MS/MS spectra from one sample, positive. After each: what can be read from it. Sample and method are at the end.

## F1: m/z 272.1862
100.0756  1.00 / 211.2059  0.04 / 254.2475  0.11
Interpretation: Best ion formula, uncertain: C14H26NO4+. (p = 0.56). It comes off at 298 s.
Peak formulas, by exact mass: 100.0756 C5H10NO+

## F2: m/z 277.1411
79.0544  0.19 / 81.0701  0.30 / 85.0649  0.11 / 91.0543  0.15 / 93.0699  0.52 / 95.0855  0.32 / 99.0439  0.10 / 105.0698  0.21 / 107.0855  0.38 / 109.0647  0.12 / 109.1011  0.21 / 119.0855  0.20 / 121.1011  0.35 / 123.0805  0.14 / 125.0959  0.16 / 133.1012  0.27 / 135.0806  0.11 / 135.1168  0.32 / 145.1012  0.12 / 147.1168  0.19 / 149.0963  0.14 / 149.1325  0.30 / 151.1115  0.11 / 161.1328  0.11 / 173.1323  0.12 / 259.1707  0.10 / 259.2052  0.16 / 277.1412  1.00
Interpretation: C14H22NaO4+; most likely C14H22O4 as [M+Na]+. No structure assigned. (p = 0.86). It comes off at 298 s.
Peak formulas, by exact mass: 277.1412 precursor; 173.1323 C13H17+; 161.1328 C12H17+; 151.1115 C10H15O+; 149.1325 C11H17+; 149.0963 C10H13O+; 147.1168 C11H15+; 145.1012 C11H13+; 135.1168 C10H15+; 133.1012 C10H13+; 119.0855 C9H11+; 109.1011 C8H13+; 109.0647 C7H9O+; 107.0855 C8H11+; 105.0698 C8H9+; 99.0439 C5H7O2+; 95.0855 C7H11+; 93.0699 C7H9+; 91.0543 C7H7+; 85.0649 C5H9O+; 81.0701 C6H9+; 79.0544 C6H7+

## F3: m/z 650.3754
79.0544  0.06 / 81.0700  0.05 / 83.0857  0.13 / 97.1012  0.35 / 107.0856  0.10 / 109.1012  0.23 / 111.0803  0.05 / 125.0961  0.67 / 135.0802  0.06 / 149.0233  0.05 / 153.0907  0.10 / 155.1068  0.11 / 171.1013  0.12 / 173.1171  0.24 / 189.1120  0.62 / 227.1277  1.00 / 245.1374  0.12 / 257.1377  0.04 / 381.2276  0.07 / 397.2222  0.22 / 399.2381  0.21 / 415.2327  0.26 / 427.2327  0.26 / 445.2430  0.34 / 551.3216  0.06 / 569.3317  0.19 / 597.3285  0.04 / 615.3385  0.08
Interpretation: Best ion formula, uncertain: C31H56NO13+. It comes off at 298 s.
Peak formulas, by exact mass: 615.3385 C31H51O12+ loss of H2O + NH3; 569.3317 C30H49O10+ loss of CH7NO3; 551.3216 C30H47O9+ loss of CH9NO4; 445.2430 C22H37O9+; 427.2327 C22H35O8+; 415.2327 C21H35O8+; 399.2381 C21H35O7+; 397.2222 C21H33O7+; 381.2276 C21H33O6+; 257.1377 C13H21O5+; 245.1374 C12H21O5+; 227.1277 C12H19O4+; 189.1120 C9H17O4+; 173.1171 C9H17O3+; 171.1013 C9H15O3+; 155.1068 C9H15O2+; 153.0907 C9H13O2+; 149.0233 C8H5O3+; 111.0803 C7H11O+; 109.1012 C8H13+; 107.0856 C8H11+; 97.1012 C7H13+; 83.0857 C6H11+; 81.0700 C6H9+; 79.0544 C6H7+

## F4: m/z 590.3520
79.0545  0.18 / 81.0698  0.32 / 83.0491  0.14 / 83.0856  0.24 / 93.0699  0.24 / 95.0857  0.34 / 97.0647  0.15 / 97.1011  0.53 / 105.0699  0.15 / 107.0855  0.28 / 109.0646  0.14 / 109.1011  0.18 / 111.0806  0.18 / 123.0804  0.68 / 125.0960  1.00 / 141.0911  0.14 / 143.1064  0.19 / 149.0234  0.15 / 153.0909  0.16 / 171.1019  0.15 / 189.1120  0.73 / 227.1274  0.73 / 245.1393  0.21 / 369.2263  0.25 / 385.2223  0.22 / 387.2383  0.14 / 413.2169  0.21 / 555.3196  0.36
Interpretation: Best ion formula, uncertain: C29H52NO11+. (p = 0.67). It comes off at 300 s.
Peak formulas, by exact mass: 413.2169 C21H33O8+; 387.2383 C20H35O7+; 385.2223 C20H33O7+; 369.2263 C20H33O6+; 245.1393 C12H21O5+; 227.1274 C12H19O4+; 189.1120 C9H17O4+; 171.1019 C9H15O3+; 153.0909 C9H13O2+; 149.0234 C8H5O3+; 143.1064 C8H15O2+; 141.0911 C8H13O2+; 111.0806 C7H11O+; 109.1011 C8H13+; 109.0646 C7H9O+; 107.0855 C8H11+; 105.0699 C8H9+; 97.1011 C7H13+; 97.0647 C6H9O+; 95.0857 C7H11+; 93.0699 C7H9+; 83.0856 C6H11+; 83.0491 C5H7O+; 81.0698 C6H9+; 79.0545 C6H7+

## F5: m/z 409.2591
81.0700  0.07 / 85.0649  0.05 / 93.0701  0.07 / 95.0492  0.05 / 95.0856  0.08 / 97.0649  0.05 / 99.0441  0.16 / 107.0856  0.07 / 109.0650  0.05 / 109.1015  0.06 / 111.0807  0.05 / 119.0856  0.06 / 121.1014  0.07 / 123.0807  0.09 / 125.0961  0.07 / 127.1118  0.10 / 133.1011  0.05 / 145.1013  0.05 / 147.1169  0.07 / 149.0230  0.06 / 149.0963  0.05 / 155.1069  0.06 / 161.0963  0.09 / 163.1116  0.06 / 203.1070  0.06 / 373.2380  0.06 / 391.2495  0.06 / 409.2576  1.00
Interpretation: Ion formula C23H37O6+; adduct and structure open. This scan alone may not settle the call. (p = 0.92). It comes off at 301 s.
Peak formulas, by exact mass: 409.2576 precursor; 391.2495 C23H35O5+ loss of H2O; 373.2380 C23H33O4+ loss of 2 H2O; 203.1070 C13H15O2+; 163.1116 C11H15O+; 161.0963 C11H13O+; 155.1069 C9H15O2+; 149.0963 C10H13O+; 149.0230 C8H5O3+; 147.1169 C11H15+; 145.1013 C11H13+; 133.1011 C10H13+; 127.1118 C8H15O+; 119.0856 C9H11+; 111.0807 C7H11O+; 109.1015 C8H13+; 109.0650 C7H9O+; 107.0856 C8H11+; 99.0441 C5H7O2+; 97.0649 C6H9O+; 95.0856 C7H11+; 95.0492 C6H7O+; 93.0701 C7H9+; 85.0649 C5H9O+; 81.0700 C6H9+

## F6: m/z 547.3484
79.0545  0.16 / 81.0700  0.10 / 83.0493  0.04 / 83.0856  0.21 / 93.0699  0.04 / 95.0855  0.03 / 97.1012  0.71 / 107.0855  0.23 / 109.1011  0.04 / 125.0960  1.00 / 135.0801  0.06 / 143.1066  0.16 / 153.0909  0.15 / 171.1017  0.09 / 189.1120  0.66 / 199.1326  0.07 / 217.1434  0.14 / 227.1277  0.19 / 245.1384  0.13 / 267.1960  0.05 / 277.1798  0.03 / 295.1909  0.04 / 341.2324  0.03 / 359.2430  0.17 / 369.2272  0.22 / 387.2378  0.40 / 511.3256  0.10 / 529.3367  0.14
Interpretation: C28H51O10+; most likely C28H50O10 as [M+H]+. No structure assigned. (p = 0.84). It comes off at 301 s.
Peak formulas, by exact mass: 529.3367 C28H49O9+ loss of H2O; 511.3256 C28H47O8+ loss of 2 H2O; 387.2378 C20H35O7+; 369.2272 C20H33O6+; 359.2430 C19H35O6+; 267.1960 C16H27O3+; 245.1384 C12H21O5+; 227.1277 C12H19O4+; 217.1434 C11H21O4+; 199.1326 C11H19O3+; 189.1120 C9H17O4+; 171.1017 C9H15O3+; 153.0909 C9H13O2+; 143.1066 C8H15O2+; 109.1011 C8H13+; 107.0855 C8H11+; 97.1012 C7H13+; 93.0699 C7H9+; 83.0856 C6H11+; 81.0700 C6H9+; 79.0545 C6H7+

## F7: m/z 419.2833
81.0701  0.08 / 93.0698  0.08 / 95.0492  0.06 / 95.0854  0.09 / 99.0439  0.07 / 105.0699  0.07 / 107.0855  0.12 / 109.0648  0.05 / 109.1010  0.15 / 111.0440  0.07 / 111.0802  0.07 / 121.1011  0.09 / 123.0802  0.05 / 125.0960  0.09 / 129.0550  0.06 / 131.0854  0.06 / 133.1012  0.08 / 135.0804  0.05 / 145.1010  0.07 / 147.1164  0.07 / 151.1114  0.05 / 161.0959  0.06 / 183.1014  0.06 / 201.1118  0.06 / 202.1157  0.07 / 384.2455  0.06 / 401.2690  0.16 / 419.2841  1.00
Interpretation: Best ion formula, uncertain: C21H40NO7+. The selected precursor is its M+1 isotope peak. (p = 0.55). It comes off at 302 s.

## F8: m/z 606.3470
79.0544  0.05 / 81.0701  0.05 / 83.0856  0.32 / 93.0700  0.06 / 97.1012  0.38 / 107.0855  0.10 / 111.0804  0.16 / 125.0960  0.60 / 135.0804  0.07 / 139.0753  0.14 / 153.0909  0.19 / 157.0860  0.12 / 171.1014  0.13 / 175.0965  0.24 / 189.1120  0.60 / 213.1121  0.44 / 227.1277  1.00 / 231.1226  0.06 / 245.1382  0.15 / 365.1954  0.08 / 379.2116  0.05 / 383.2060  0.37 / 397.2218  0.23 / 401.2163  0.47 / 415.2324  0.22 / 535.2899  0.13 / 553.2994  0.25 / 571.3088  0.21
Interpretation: Best ion formula, uncertain: C29H52NO12+. It comes off at 303 s.
Peak formulas, by exact mass: 571.3088 C29H47O11+ loss of H2O + NH3; 553.2994 C29H45O10+ loss of 2 H2O + NH3; 535.2899 C29H43O9+ loss of H9NO3; 415.2324 C21H35O8+; 401.2163 C20H33O8+; 397.2218 C21H33O7+; 383.2060 C20H31O7+; 245.1382 C12H21O5+; 231.1226 C11H19O5+; 227.1277 C12H19O4+; 213.1121 C11H17O4+; 189.1120 C9H17O4+; 175.0965 C8H15O4+; 171.1014 C9H15O3+; 157.0860 C8H13O3+; 153.0909 C9H13O2+; 139.0753 C8H11O2+; 111.0804 C7H11O+; 107.0855 C8H11+; 97.1012 C7H13+; 93.0700 C7H9+; 83.0856 C6H11+; 81.0701 C6H9+; 79.0544 C6H7+

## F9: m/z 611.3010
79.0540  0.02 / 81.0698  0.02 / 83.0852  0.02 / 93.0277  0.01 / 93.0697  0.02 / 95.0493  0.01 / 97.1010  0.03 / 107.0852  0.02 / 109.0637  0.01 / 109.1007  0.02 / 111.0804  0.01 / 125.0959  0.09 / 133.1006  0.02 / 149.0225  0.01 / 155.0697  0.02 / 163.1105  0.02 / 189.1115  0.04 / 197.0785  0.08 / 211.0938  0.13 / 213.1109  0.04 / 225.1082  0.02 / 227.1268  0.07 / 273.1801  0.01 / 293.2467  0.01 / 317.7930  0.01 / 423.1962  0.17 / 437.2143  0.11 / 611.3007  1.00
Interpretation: Best ion formula, uncertain: C29H48NaO12+. (p = 0.88). It comes off at 303 s.
Peak formulas, by exact mass: 611.3007 precursor; 437.2143 C21H34NaO8+; 293.2467 C19H33O2+; 227.1268 C12H19O4+; 211.0938 C9H16NaO4+; 197.0785 C8H14NaO4+; 189.1115 C9H17O4+; 155.0697 C8H11O3+; 149.0225 C8H5O3+; 133.1006 C10H13+; 111.0804 C7H11O+; 109.1007 C8H13+; 107.0852 C8H11+; 97.1010 C7H13+; 95.0493 C6H7O+; 93.0697 C7H9+; 83.0852 C6H11+; 81.0698 C6H9+; 79.0540 C6H7+

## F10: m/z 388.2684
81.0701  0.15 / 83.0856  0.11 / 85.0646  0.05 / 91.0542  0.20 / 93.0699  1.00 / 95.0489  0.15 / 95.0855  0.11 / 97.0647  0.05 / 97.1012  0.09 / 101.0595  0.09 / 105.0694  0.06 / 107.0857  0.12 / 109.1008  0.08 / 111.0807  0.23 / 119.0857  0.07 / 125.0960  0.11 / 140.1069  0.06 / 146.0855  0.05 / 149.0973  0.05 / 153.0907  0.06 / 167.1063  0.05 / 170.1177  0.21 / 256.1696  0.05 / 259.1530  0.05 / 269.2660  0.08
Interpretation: Best ion formula, uncertain: C20H38NO6+. This scan alone may not settle the call. (p = 0.78). It comes off at 304 s.
Peak formulas, by exact mass: 259.1530 C13H23O5+; 256.1696 C17H22NO+; 170.1177 C9H16NO2+; 167.1063 C10H15O2+; 153.0907 C9H13O2+; 140.1069 C8H14NO+; 119.0857 C9H11+; 111.0807 C7H11O+; 109.1008 C8H13+; 107.0857 C8H11+; 105.0694 C8H9+; 101.0595 C5H9O2+; 97.1012 C7H13+; 97.0647 C6H9O+; 95.0855 C7H11+; 95.0489 C6H7O+; 93.0699 C7H9+; 91.0542 C7H7+; 85.0646 C5H9O+; 83.0856 C6H11+; 81.0701 C6H9+

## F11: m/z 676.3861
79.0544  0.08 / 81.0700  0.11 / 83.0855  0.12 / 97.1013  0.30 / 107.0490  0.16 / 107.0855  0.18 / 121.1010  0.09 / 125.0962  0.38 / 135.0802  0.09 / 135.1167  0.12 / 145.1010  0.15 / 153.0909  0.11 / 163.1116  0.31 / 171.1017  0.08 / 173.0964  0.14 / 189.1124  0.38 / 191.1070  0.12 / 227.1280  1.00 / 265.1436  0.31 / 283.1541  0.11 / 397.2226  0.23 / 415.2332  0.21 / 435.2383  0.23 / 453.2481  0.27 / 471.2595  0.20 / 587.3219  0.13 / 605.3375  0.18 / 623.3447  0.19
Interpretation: Ranked ion formulas (unconfirmed): C40H54NO8+ 0.12. Low-mass fragments fit 171.1017 C9H15O3+, 163.1116 C11H15O+, 145.1010 C11H13+, 135.1167 C10H15+, 107.0855 C8H11+, 107.0490 C7H7O+, 97.1013 C7H13+, 83.0855 C6H11+, 81.0700 C6H9+, 79.0544 C6H7+. It comes off at 304 s.

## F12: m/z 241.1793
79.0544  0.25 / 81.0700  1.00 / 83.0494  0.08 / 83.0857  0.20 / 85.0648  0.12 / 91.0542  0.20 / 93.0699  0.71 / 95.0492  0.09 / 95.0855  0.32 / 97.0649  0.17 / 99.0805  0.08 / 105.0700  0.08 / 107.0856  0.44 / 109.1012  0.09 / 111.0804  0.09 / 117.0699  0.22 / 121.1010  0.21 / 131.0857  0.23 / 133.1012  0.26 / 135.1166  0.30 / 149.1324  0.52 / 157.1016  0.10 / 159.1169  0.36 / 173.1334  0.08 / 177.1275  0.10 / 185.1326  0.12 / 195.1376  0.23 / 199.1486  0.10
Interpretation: A weak lead: FA 12:2;O ethyl ester, C14H24O3, [M+H]+. (p = 0.58). It comes off at 305 s.
Peak formulas, by exact mass: 195.1376 C12H19O2+ loss of C2H6O; 177.1275 C12H17O+ loss of C2H8O2; 173.1334 C13H17+ loss of CH8O3; 159.1169 C12H15+ loss of C2H10O3; 157.1016 C12H13+ loss of C2H12O3; 149.1324 C11H17+ loss of C3H8O3; 135.1166 C10H15+; 131.0857 C10H11+; 117.0699 C9H9+; 111.0804 C7H11O+; 109.1012 C8H13+; 107.0856 C8H11+; 105.0700 C8H9+; 99.0805 C6H11O+; 97.0649 C6H9O+; 95.0855 C7H11+; 95.0492 C6H7O+; 93.0699 C7H9+; 91.0542 C7H7+; 85.0648 C5H9O+; 83.0857 C6H11+; 83.0494 C5H7O+; 81.0700 C6H9+; 79.0544 C6H7+

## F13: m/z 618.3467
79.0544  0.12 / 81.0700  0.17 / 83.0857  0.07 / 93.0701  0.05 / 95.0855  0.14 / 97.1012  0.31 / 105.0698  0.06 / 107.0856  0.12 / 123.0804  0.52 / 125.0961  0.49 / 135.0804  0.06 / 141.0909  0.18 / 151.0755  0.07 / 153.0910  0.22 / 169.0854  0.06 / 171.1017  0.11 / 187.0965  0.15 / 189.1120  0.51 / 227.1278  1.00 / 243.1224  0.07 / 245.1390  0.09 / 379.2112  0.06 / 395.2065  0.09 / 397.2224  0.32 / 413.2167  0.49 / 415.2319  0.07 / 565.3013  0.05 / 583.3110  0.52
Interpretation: Ranked ion formulas (unconfirmed): C30H52NO12+ 0.23. Precursor loses H2O + NH3 to 583.3110. Low-mass fragments fit 171.1017 C9H15O3+, 141.0909 C8H13O2+, 107.0856 C8H11+, 105.0698 C8H9+, 97.1012 C7H13+, 95.0855 C7H11+, 93.0701 C7H9+, 83.0857 C6H11+, 81.0700 C6H9+, 79.0544 C6H7+. It comes off at 305 s.

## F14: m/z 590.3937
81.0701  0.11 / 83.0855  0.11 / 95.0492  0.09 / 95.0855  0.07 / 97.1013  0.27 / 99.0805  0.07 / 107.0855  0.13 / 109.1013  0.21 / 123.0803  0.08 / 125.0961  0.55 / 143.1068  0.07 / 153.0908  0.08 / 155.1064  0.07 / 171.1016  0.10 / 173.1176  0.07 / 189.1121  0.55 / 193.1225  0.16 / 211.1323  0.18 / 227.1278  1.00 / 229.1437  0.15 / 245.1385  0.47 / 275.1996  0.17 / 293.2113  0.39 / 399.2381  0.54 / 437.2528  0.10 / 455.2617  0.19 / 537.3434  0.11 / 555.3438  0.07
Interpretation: Low-mass fragments fit 173.1176 C9H17O3+, 171.1016 C9H15O3+, 155.1064 C9H15O2+, 143.1068 C8H15O2+, 109.1013 C8H13+, 107.0855 C8H11+, 99.0805 C6H11O+, 97.1013 C7H13+, 95.0855 C7H11+, 95.0492 C6H7O+, 83.0855 C6H11+, 81.0701 C6H9+. It comes off at 306 s.

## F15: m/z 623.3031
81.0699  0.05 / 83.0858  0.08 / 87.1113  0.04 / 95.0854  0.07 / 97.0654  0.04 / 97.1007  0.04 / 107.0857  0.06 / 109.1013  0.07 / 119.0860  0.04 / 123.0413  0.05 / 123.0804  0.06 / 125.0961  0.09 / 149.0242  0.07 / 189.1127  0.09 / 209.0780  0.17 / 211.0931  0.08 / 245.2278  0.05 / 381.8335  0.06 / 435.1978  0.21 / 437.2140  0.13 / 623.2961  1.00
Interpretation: Low-mass fragments fit 119.0860 C9H11+, 109.1013 C8H13+, 107.0857 C8H11+, 97.1007 C7H13+, 97.0654 C6H9O+, 95.0854 C7H11+, 83.0858 C6H11+, 81.0699 C6H9+. It comes off at 307 s.

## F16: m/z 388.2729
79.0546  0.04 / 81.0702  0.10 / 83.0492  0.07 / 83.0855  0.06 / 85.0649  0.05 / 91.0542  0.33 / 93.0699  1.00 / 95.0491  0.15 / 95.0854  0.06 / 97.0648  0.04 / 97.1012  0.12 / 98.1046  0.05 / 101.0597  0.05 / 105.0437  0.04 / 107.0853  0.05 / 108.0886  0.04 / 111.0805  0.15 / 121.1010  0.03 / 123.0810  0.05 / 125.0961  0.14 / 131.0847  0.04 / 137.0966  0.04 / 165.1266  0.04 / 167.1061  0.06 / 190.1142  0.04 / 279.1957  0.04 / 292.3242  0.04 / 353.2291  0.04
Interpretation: Low-mass fragments fit 111.0805 C7H11O+, 107.0853 C8H11+, 101.0597 C5H9O2+, 97.1012 C7H13+, 95.0854 C7H11+, 95.0491 C6H7O+, 93.0699 C7H9+, 91.0542 C7H7+, 85.0649 C5H9O+, 83.0855 C6H11+, 83.0492 C5H7O+, 81.0702 C6H9+. Often a marker: 91.0542 (benzyl or tropylium); isomers are possible. It comes off at 307 s.

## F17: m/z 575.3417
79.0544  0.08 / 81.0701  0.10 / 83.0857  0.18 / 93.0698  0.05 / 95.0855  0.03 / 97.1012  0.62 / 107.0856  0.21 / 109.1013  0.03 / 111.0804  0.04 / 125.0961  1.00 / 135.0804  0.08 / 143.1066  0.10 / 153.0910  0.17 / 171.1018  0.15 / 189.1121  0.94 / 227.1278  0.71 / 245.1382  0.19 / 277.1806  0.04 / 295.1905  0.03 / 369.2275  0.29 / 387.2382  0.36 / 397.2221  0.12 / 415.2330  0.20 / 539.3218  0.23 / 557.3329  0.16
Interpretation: Best ion formula, uncertain: C29H51O11+. It comes off at 308 s.
Peak formulas, by exact mass: 557.3329 C29H49O10+ loss of H2O; 539.3218 C29H47O9+ loss of 2 H2O; 415.2330 C21H35O8+; 397.2221 C21H33O7+; 387.2382 C20H35O7+; 369.2275 C20H33O6+; 277.1806 C17H25O3+; 245.1382 C12H21O5+; 227.1278 C12H19O4+; 189.1121 C9H17O4+; 171.1018 C9H15O3+; 153.0910 C9H13O2+; 143.1066 C8H15O2+; 107.0856 C8H11+; 97.1012 C7H13+; 93.0698 C7H9+; 83.0857 C6H11+; 81.0701 C6H9+; 79.0544 C6H7+

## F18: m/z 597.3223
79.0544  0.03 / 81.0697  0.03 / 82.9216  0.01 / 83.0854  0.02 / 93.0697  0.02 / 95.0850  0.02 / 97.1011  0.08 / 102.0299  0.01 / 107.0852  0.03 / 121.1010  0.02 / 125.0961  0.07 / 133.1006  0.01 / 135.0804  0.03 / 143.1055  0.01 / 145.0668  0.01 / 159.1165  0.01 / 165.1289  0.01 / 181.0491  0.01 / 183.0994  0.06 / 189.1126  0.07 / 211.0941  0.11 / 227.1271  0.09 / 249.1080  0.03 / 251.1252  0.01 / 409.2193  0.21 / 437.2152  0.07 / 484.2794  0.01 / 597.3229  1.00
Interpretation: Best ion formula, uncertain: C29H50NaO11+. It comes off at 308 s.
Peak formulas, by exact mass: 597.3229 precursor; 437.2152 C21H34NaO8+; 409.2193 C20H34NaO7+; 251.1252 C12H20NaO4+; 227.1271 C12H19O4+; 211.0941 C9H16NaO4+; 189.1126 C9H17O4+; 183.0994 C8H16NaO3+; 181.0491 C9H9O4+; 159.1165 C12H15+; 133.1006 C10H13+; 107.0852 C8H11+; 97.1011 C7H13+; 95.0850 C7H11+; 93.0697 C7H9+; 83.0854 C6H11+; 81.0697 C6H9+; 79.0544 C6H7+

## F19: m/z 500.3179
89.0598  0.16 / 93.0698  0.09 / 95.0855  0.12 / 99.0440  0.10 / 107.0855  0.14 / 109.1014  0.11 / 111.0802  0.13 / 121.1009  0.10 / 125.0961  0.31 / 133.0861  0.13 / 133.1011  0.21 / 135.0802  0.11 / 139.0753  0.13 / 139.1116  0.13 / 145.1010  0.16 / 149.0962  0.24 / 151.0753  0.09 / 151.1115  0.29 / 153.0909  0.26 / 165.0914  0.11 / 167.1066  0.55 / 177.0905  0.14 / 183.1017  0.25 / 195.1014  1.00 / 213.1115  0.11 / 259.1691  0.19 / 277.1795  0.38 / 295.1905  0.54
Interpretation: Low-mass fragments fit 165.0914 C10H13O2+, 149.0962 C10H13O+, 145.1010 C11H13+, 139.1116 C9H15O+, 133.1011 C10H13+, 133.0861 C6H13O3+, 109.1014 C8H13+, 107.0855 C8H11+, 99.0440 C5H7O2+, 95.0855 C7H11+, 93.0698 C7H9+, 89.0598 C4H9O2+. Often a marker: 89.0598 (polyethylene glycol unit); isomers are possible. It comes off at 309 s.

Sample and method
Source given for the study: Homo sapiens
Acquired on: Q Exactive
Study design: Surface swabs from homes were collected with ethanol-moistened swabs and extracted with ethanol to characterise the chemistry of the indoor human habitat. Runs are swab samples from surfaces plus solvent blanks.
Setting: house
Extract: ethanol
Material: surface swab
Data set: Homechem LCMS data
